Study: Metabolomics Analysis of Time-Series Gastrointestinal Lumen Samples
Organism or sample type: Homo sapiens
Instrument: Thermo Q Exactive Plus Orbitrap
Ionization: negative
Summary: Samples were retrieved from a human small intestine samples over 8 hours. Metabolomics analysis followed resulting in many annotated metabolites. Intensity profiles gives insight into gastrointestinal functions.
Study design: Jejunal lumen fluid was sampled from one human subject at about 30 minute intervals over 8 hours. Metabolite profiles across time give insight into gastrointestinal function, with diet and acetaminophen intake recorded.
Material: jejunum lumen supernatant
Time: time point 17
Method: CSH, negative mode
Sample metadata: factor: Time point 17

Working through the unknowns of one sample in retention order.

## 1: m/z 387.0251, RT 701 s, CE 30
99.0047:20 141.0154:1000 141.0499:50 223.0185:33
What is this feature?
Likely salt cluster ion: C10H15O10Na4-.

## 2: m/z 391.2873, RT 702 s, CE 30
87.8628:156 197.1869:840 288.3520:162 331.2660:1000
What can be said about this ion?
Best ion formula, uncertain: C21H43O4S-. A better scan would help confirm this.

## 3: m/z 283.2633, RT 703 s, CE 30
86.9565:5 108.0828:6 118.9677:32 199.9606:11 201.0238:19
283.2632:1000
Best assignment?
Ion formula C18H35O2-; adduct and structure open.

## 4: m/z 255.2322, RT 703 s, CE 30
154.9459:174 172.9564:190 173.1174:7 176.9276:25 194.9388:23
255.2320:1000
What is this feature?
Best ion formula, uncertain: C16H31O2-.

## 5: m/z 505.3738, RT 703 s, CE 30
127.1525:45 176.9871:65 202.2149:57 221.8522:55 331.2664:218
445.3527:1000 [C25H49O6-]
Best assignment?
Best ion formula, uncertain: C27H53O8-. A better scan would help confirm this.

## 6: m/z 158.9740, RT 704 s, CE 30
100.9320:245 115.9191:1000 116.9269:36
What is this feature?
Reads as inorganic or metal-containing ion.

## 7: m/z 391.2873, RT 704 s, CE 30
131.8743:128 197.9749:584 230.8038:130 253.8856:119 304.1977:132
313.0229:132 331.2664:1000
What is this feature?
Best ion formula, uncertain: C21H43O4S-. A better scan would help confirm this.

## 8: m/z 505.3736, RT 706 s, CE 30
180.0045:33 199.9684:70 304.2037:30 331.2669:198 445.3522:1000 [C25H49O6-]
450.4863:30
What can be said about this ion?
Best ion formula, uncertain: C27H53O8-. A better scan would help confirm this.

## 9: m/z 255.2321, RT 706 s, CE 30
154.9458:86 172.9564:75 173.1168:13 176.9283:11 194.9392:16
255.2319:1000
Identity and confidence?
Best ion formula, uncertain: C16H31O2-.

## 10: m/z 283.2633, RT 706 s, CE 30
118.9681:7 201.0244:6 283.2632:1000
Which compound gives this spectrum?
Best ion formula, uncertain: C18H35O2-.

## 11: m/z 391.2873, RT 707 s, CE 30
148.9412:112 149.0343:99 153.1120:106 190.8138:105 199.2231:522
331.2654:1000 [C19H39O2S-]
Which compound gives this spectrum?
Best ion formula, uncertain: C21H43O4S-. A better scan would help confirm this.

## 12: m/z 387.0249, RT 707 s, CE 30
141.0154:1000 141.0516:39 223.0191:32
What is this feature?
Likely salt cluster ion: C10H15O10Na4-.

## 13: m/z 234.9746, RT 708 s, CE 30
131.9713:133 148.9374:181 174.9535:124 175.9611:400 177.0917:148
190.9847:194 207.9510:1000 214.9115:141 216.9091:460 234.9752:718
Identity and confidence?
Reads as inorganic or metal-containing ion.

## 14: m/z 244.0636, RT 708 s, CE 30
166.0318:93 [C8H8NOS-] 184.0421:1000 [C8H10NO2S-] 198.0290:100
Which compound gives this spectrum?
Best ion formula, uncertain: C10H14NO4S-. A better scan would help confirm this.

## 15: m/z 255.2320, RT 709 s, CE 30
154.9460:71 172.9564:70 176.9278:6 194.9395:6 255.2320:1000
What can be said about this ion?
Best ion formula, uncertain: C16H31O2-.
